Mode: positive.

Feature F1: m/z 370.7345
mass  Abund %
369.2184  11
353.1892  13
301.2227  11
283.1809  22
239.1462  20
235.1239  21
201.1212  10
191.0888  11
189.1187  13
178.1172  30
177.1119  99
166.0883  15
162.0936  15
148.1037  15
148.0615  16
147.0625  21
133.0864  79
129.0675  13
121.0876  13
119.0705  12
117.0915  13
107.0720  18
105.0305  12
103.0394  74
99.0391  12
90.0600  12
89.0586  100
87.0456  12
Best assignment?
By mass alone: 119.0705 C5H11O3+, 117.0915 C6H13O2+, 103.0394 C4H7O3+, 89.0586 C4H9O2+. Commonly read as 89.0586 (polyethylene glycol unit), though other structures fit. No confident formula. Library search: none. Observed at 191 s.

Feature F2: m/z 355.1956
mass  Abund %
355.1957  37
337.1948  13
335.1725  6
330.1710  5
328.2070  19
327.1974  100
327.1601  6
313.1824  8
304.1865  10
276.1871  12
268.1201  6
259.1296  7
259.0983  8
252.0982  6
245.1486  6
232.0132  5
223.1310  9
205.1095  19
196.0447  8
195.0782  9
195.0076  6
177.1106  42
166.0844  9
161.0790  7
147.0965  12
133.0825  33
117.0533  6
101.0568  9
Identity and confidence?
Tentative composition C15H31O9+. A better scan would help confirm this. Observed at 158 s.

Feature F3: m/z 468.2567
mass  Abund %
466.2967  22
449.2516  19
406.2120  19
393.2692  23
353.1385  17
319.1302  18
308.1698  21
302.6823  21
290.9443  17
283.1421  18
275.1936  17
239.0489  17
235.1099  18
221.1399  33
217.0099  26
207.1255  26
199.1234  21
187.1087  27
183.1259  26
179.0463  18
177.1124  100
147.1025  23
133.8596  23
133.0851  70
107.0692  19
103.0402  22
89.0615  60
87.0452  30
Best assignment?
By mass alone: 107.0692 C4H11O3+, 87.0452 C4H7O2+. No confident formula. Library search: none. Observed at 203 s.

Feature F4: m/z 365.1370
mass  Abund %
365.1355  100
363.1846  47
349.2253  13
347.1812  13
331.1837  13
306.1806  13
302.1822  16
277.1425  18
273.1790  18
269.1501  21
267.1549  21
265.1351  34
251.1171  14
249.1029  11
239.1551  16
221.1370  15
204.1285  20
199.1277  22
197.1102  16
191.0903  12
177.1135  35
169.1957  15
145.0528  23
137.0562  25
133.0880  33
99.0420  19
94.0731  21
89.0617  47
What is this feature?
By mass alone: 169.1957 C12H25+. No confident formula. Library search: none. Observed at 211 s.

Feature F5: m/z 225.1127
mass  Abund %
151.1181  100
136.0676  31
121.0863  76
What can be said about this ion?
Tentative composition C12H17O4+. A better scan would help confirm this. Observed at 235 s.

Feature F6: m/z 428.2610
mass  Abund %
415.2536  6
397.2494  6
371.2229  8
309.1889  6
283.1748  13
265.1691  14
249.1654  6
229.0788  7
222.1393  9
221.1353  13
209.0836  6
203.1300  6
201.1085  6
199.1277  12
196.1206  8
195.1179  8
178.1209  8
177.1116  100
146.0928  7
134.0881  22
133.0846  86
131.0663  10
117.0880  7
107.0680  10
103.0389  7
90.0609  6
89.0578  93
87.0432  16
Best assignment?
Tentative composition C22H38NO7+. This spectrum alone may not be enough to confirm it. Observed at 199 s.
Annotated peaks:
  87.0432 C4H7O2+
  103.0389 C4H7O3+
  133.0846 C6H13O3+
  177.1116 C8H17O4+
  178.1209 C11H16NO+
  195.1179 C15H15+
  249.1654 C19H21+
  283.1748 C12H27O7+
  309.1889 C14H29O7+

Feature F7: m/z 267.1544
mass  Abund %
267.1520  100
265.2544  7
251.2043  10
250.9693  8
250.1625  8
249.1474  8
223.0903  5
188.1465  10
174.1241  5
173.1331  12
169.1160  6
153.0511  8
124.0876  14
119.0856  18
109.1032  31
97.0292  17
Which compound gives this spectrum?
By mass alone: 173.1331 C13H17+, 119.0856 C9H11+. No confident formula. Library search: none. Observed at 271 s.

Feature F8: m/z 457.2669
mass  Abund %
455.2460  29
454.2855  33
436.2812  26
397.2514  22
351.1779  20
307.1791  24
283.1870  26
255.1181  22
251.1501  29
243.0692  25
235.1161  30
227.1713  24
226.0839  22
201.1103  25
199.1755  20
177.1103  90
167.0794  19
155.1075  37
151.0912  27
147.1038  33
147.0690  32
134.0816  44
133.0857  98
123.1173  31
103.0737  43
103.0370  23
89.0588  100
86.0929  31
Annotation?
By mass alone: 155.1075 C9H15O2+, 134.0816 C5H12NO3+, 123.1173 C9H15+, 89.0588 C4H9O2+. Commonly read as 89.0588 (polyethylene glycol unit), though other structures fit. No confident formula. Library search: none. Observed at 204 s.

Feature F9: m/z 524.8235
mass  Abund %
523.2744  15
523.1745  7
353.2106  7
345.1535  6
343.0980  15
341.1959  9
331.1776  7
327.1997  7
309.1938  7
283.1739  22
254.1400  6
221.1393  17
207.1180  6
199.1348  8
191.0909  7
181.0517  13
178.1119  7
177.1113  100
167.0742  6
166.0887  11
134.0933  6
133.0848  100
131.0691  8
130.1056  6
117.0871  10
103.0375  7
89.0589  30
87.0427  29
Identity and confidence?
By mass alone: 103.0375 C4H7O3+, 89.0589 C4H9O2+, 87.0427 C4H7O2+. Commonly read as 89.0589 (polyethylene glycol unit), though other structures fit. No confident formula. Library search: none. Observed at 209 s.

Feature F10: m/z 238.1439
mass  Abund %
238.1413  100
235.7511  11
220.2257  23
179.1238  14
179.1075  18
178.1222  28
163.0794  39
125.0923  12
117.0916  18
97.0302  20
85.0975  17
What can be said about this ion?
Tentative composition C13H20NO3+. Observed at 269 s.

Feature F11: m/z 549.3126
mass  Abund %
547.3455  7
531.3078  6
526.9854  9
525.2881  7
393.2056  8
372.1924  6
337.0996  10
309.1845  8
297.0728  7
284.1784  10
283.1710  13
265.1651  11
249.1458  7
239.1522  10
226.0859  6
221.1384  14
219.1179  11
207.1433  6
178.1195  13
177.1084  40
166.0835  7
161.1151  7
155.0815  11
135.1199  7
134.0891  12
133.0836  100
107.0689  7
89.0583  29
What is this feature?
By mass alone: 107.0689 C4H11O3+, 89.0583 C4H9O2+. Commonly read as 89.0583 (polyethylene glycol unit), though other structures fit. No confident formula. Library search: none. Observed at 211 s.

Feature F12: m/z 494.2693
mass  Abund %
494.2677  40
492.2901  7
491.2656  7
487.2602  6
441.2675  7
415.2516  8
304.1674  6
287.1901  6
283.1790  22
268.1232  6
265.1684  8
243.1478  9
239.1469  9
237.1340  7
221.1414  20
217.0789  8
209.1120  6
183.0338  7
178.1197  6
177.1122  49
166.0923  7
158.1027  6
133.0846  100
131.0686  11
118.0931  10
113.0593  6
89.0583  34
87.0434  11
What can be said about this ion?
By mass alone: 89.0583 C4H9O2+, 87.0434 C4H7O2+. Commonly read as 89.0583 (polyethylene glycol unit), though other structures fit. No confident formula. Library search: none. Observed at 205 s.

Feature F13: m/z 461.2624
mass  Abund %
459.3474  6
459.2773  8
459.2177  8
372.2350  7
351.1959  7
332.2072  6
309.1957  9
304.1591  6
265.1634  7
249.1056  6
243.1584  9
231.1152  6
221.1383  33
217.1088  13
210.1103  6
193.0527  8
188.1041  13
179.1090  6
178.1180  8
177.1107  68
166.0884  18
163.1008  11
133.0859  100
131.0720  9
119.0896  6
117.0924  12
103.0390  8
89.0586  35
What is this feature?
By mass alone: 103.0390 C4H7O3+, 89.0586 C4H9O2+. Commonly read as 89.0586 (polyethylene glycol unit), though other structures fit. No confident formula. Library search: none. Observed at 202 s.

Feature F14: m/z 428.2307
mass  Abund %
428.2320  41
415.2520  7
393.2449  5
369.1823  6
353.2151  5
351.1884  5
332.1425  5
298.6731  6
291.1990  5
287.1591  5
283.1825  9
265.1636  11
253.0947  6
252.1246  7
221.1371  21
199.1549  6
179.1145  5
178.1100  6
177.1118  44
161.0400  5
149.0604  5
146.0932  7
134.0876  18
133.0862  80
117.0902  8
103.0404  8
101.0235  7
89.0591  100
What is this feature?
By mass alone: 101.0235 C4H5O3+, 89.0591 C4H9O2+. Commonly read as 89.0591 (polyethylene glycol unit), though other structures fit. No confident formula. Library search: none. Observed at 196 s.

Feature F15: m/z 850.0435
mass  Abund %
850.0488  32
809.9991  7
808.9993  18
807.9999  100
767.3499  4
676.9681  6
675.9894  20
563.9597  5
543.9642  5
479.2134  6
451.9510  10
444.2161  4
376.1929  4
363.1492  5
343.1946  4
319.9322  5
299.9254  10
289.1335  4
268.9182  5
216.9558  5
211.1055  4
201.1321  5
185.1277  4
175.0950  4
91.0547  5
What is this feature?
Neutral losses: C3H6 to 807.9999. By mass alone: 91.0547 C7H7+. No confident formula. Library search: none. Observed at 289 s.

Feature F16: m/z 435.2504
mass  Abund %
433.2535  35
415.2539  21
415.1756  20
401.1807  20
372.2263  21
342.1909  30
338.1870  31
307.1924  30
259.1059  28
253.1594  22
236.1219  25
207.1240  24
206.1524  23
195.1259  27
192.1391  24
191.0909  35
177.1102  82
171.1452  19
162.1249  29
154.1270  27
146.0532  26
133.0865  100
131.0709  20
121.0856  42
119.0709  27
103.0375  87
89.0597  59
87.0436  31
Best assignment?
By mass alone: 121.0856 C5H13O3+, 89.0597 C4H9O2+, 87.0436 C4H7O2+. Commonly read as 89.0597 (polyethylene glycol unit), though other structures fit. No confident formula. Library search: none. Observed at 201 s.

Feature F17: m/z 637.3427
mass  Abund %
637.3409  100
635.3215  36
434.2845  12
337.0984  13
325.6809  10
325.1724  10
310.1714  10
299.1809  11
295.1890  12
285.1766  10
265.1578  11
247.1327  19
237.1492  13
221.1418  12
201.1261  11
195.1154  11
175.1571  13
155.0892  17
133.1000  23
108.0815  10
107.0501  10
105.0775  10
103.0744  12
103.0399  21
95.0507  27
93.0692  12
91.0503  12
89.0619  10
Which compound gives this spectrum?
By mass alone: 108.0815 C7H10N+, 107.0501 C7H7O+. No confident formula. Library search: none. Observed at 222 s.

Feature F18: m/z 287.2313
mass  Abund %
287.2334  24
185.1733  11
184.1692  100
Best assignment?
[M+H]+ of C15H30N2O3, probably carboxymethyl-dimethyl-[3-(octanoylamino)propyl]azanium, CCCCCCCC(=O)NCCC[N+](C)(C)CC(=O)[O-]. Observed at 196 s.
Candidates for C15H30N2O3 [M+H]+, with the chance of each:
  carboxymethyl-dimethyl-[3-(octanoylamino)propyl]azanium, CCCCCCCC(=O)NCCC[N+](C)(C)CC(=O)[O-] (0.81)
  other (0.19)
Annotated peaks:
  184.1692 C11H22NO+ from *CCCNC(=O)CCCCCCC
  287.2334 precursor

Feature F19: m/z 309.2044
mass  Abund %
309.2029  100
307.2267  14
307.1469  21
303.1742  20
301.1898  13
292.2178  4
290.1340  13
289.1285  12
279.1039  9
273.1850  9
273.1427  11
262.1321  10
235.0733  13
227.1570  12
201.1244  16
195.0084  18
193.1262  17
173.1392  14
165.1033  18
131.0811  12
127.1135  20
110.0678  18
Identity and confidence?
Tentative composition C18H29O4+. A better scan would help confirm this. Some main peaks are unassigned, so the spectrum may be mixed. Observed at 242 s.

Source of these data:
Species: Homo sapiens
Mass spectrometer: maXis
Preparation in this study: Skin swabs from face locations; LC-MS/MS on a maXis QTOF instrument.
Treatment: Colgate facial cleanser
Material: facial skin swab
Time: day 1, 4 hours after first use
Dataset: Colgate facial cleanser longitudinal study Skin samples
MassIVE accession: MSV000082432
